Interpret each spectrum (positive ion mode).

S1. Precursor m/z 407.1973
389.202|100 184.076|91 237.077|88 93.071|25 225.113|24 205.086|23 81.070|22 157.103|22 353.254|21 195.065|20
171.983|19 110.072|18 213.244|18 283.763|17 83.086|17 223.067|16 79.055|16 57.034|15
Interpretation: By mass alone: 93.071 C7H9+, 83.086 C6H11+, 81.070 C6H9+, 79.055 C6H7+, 57.034 C3H5O+. No confident formula. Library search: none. Elutes at 148 s.

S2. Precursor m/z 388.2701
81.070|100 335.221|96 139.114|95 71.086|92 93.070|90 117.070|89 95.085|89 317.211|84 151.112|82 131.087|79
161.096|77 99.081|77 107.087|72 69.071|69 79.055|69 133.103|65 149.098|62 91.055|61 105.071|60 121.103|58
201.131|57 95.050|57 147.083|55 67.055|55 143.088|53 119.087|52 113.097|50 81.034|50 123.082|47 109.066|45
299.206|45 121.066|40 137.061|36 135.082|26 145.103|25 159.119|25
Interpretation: Ion C20H38NO6+, likely [M+NH4]+ of C20H34O6; structure open. Likely class: Fatty Acyls. This scan alone may not settle the call. Elutes at 149 s.
Ranked candidates for C20H34O6 [M+NH4]+: CCCCCC(=O)CCC1OC(O)CC(O)C1CC=CCCCC(=O)O 12%; CCCCCC1OC(C(O)C=CC(O)CC=CCCCC(=O)O)CC1O 4%; CCCCCC(O)C1CC(O)C(C=CC(O)CC=CCCCC(=O)O)O1 3%; none of these 81%
Peak formulas, by exact mass: 67.055 = C5H7+; 69.071 = C5H9+; 71.086 = C5H11+; 79.055 = C6H7+; 81.034 = C5H5O+; 81.070 = C6H9+; 91.055 = C7H7+; 93.070 = C7H9+; 95.050 = C6H7O+; 95.085 = C7H11+; 99.081 = C6H11O+; 105.071 = C8H9+; 107.087 = C8H11+; 109.066 = C7H9O+; 113.097 = C7H13O+; 117.070 = C9H9+; 121.066 = C8H9O+; 137.061 = C8H9O2+; 151.112 = C10H15O+; 161.096 = C11H13O+; 317.211 = C20H29O3+ (H9NO3 lost); 335.221 = C20H31O4+ (2 H2O + NH3 lost)

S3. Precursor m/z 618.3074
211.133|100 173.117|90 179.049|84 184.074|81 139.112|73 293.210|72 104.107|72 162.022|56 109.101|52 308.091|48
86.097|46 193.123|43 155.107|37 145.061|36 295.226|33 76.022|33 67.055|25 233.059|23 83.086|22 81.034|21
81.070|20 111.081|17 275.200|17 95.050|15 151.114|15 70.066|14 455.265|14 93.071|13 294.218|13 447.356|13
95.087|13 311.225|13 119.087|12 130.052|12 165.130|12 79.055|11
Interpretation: By mass alone: 109.101 C8H13+, 104.107 C5H14NO+, 95.087 C7H11+, 95.050 C6H7O+, 93.071 C7H9+, 86.097 C5H12N+, 83.086 C6H11+, 81.070 C6H9+, 79.055 C6H7+, 70.066 C4H8N+, 67.055 C5H7+. Often a marker: 104.107 (choline); isomers are possible. No confident formula. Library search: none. Elutes at 149 s.

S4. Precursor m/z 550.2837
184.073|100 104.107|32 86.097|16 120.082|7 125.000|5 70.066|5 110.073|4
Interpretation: By mass alone: 104.107 C5H14NO+, 86.097 C5H12N+. Often a marker: 104.107 (choline); isomers are possible. No confident formula. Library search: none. Elutes at 150 s.

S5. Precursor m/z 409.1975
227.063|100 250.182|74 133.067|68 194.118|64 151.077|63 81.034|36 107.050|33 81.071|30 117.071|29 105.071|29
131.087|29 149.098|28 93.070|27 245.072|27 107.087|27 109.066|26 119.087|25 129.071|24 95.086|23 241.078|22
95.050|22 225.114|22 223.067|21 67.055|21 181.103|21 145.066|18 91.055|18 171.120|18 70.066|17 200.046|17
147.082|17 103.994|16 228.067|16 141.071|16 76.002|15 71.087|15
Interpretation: By mass alone: 141.071 C11H9+, 131.087 C10H11+, 129.071 C10H9+, 119.087 C9H11+, 117.071 C9H9+, 109.066 C7H9O+, 107.087 C8H11+, 105.071 C8H9+, 95.086 C7H11+, 95.050 C6H7O+, 93.070 C7H9+, 91.055 C7H7+, 81.071 C6H9+, 81.034 C5H5O+, 71.087 C5H11+, 70.066 C4H8N+, 67.055 C5H7+. Often a marker: 91.055 (benzyl or tropylium), 70.066 (proline immonium); isomers are possible. No confident formula. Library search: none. Elutes at 151 s.

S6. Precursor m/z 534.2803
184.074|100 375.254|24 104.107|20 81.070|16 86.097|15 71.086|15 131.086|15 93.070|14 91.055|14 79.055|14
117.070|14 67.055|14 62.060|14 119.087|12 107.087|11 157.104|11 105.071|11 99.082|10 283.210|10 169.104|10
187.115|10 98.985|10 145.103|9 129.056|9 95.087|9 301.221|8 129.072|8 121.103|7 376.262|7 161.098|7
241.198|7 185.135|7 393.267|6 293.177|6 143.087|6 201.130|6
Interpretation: By mass alone: 143.087 C11H11+, 131.086 C10H11+, 117.070 C9H9+, 107.087 C8H11+, 105.071 C8H9+, 104.107 C5H14NO+, 99.082 C6H11O+, 95.087 C7H11+, 93.070 C7H9+, 91.055 C7H7+, 86.097 C5H12N+, 81.070 C6H9+, 79.055 C6H7+, 71.086 C5H11+, 67.055 C5H7+, 62.060 C2H8NO+. Often a marker: 104.107 (choline); isomers are possible. No confident formula. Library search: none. Elutes at 158 s.

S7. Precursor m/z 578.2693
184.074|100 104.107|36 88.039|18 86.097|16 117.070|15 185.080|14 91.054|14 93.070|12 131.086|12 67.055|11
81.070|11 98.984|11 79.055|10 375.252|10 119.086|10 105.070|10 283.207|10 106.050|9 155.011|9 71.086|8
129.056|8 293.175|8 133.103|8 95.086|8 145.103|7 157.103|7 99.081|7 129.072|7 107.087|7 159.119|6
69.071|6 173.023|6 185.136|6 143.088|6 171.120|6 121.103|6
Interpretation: By mass alone: 131.086 C10H11+, 119.086 C9H11+, 117.070 C9H9+, 106.050 C3H8NO3+, 105.070 C8H9+, 104.107 C5H14NO+, 99.081 C6H11O+, 95.086 C7H11+, 93.070 C7H9+, 91.054 C7H7+, 88.039 C3H6NO2+, 86.097 C5H12N+, 81.070 C6H9+, 79.055 C6H7+, 71.086 C5H11+, 69.071 C5H9+, 67.055 C5H7+. Often a marker: 104.107 (choline); isomers are possible. No confident formula. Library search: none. Elutes at 158 s.

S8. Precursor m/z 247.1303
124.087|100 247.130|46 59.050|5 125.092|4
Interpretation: No confident formula. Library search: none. Elutes at 164 s.

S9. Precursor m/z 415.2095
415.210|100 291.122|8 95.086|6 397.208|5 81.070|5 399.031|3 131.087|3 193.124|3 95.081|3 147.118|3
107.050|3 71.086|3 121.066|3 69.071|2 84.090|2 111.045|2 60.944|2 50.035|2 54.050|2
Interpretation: Tentative composition C22H32NaO6+. This ion alone may not settle the call. Elutes at 164 s.
Peak formulas, by exact mass: 69.071 = C5H9+; 71.086 = C5H11+; 81.070 = C6H9+; 95.086 = C7H11+; 107.050 = C7H7O+; 111.045 = C6H7O2+; 121.066 = C8H9O+; 415.210 = C22H32NaO6+ (precursor)

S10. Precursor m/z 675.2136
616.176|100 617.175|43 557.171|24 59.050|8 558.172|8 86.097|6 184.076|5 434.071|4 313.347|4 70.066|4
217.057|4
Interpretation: By mass alone: 86.097 C5H12N+, 59.050 C3H7O+. No confident formula. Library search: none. Elutes at 184 s.

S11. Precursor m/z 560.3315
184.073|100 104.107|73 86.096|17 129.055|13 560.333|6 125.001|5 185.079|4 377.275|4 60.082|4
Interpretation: By mass alone: 104.107 C5H14NO+, 86.096 C5H12N+. Often a marker: 104.107 (choline); isomers are possible. No confident formula. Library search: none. Elutes at 185 s.

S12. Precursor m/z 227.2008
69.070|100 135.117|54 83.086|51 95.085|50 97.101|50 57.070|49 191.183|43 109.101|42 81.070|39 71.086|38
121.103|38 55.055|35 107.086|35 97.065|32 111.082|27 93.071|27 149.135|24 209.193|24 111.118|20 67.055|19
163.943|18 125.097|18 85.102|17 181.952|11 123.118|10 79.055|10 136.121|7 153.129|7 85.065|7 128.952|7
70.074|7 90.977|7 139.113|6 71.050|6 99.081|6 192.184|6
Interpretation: Ion C14H27O2+, likely [M+H]+ of C14H26O2; structure open. Elutes at 186 s.
Peak formulas, by exact mass: 55.055 = C4H7+ (C10H20O2 lost); 57.070 = C4H9+ (C10H18O2 lost); 67.055 = C5H7+ (C9H20O2 lost); 69.070 = C5H9+ (C9H18O2 lost); 71.050 = C4H7O+ (C10H20O lost); 71.086 = C5H11+ (C9H16O2 lost); 79.055 = C6H7+ (C8H20O2 lost); 81.070 = C6H9+ (C8H18O2 lost); 83.086 = C6H11+ (C8H16O2 lost); 85.065 = C5H9O+ (C9H18O lost); 85.102 = C6H13+ (C8H14O2 lost); 93.071 = C7H9+ (C7H18O2 lost); 95.085 = C7H11+ (C7H16O2 lost); 97.065 = C6H9O+ (C8H18O lost); 97.101 = C7H13+ (C7H14O2 lost); 99.081 = C6H11O+ (C8H16O lost); 107.086 = C8H11+ (C6H16O2 lost); 109.101 = C8H13+ (C6H14O2 lost); 111.082 = C7H11O+ (C7H16O lost); 123.118 = C9H15+ (C5H12O2 lost); 125.097 = C8H13O+ (C6H14O lost); 139.113 = C9H15O+ (C5H12O lost); 153.129 = C10H17O+ (C4H10O lost)

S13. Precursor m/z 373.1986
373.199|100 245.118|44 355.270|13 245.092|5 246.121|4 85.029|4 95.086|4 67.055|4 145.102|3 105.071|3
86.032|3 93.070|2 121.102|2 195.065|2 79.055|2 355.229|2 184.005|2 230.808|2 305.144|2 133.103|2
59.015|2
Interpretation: Tentative composition C20H30NaO5+. Elutes at 190 s.
Peak formulas, by exact mass: 67.055 = C5H7+; 79.055 = C6H7+; 85.029 = C4H5O2+; 93.070 = C7H9+; 95.086 = C7H11+; 105.071 = C8H9+; 121.102 = C9H13+; 145.102 = C11H13+; 195.065 = C10H11O4+ (C10H19NaO lost); 245.118 = C15H17O3+ (C5H13NaO2 lost); 373.199 = C20H30NaO5+ (precursor)

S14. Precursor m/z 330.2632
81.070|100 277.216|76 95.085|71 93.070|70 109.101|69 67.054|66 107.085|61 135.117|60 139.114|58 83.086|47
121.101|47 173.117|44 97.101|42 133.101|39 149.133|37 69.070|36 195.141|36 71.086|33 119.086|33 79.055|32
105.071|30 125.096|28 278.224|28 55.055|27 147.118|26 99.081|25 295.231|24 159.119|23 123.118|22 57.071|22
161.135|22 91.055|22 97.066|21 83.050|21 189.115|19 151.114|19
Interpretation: Tentative formulas, best first: C18H36NO4+ (90% of fragment height). If C18H36NO4+: fragments: 277.216 C18H29O2+, 173.117 C9H17O3+, 149.133 C11H17+, 135.117 C10H15+, 133.101 C10H13+, 125.096 C8H13O+, 121.101 C9H13+, 119.086 C9H11+, 109.101 C8H13+, 107.085 C8H11+, 105.071 C8H9+, 99.081 C6H11O+, 97.101 C7H13+, 97.066 C6H9O+, 95.085 C7H11+, 93.070 C7H9+, 91.055 C7H7+, 83.086 C6H11+, 83.050 C5H7O+, 81.070 C6H9+, 79.055 C6H7+, 71.086 C5H11+, 69.070 C5H9+, 67.054 C5H7+, 57.071 C4H9+, 55.055 C4H7+. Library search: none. Elutes at 196 s.

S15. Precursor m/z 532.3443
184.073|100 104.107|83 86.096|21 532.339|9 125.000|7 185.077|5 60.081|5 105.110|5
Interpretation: Probably LPC 19:3, C27H50NO7P, as [M+H]+. Elutes at 210 s.
Peak formulas, by exact mass: 60.081 = C3H10N+; 86.096 = C5H12N+; 104.107 = C5H14NO+; 125.000 = C2H6O4P+; 184.073 = C5H15NO4P+; 532.339 = C27H51NO7P+ (precursor)

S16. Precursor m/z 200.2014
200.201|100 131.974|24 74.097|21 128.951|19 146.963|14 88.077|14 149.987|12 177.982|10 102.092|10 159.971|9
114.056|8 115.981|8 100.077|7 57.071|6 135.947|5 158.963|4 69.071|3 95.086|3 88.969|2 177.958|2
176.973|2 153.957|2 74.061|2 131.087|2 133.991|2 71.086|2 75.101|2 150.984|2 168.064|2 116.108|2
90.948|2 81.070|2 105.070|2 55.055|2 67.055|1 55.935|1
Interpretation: Ion C12H26NO+, likely [M+H]+ of C12H25NO; structure open. Elutes at 215 s.

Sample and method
Organism: Mus musculus
Acquired on: Q-Exactive
Preparation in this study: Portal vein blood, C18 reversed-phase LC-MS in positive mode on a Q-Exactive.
Time: 6 weeks
Method: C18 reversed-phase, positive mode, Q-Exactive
Treatment: air (control)
Material: portal vein blood
Latitude and longitude as deposited: 32.84 N, 117.26 W
Genotype: LDLR knockout
Medium: high-fat diet
Project: Mouse Blood Metabolites
